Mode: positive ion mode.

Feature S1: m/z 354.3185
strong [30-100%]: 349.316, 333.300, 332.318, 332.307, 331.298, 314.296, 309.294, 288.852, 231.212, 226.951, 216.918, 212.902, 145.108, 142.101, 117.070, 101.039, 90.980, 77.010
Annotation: By mass alone: 117.070 C9H9+, 101.039 C8H5+. Formula: undetermined. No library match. Eluted at 8.3 min.

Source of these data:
Organism or sample type: Homo sapiens
Instrument: maXis
Study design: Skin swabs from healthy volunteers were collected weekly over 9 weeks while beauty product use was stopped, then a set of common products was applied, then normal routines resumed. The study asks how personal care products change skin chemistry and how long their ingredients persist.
Run details: clinical group: healthy; treatment: personal products resumed; material: skin swab, Arm; method: C18 positive ESI, maXis Q-TOF; time: week 8.5
Project: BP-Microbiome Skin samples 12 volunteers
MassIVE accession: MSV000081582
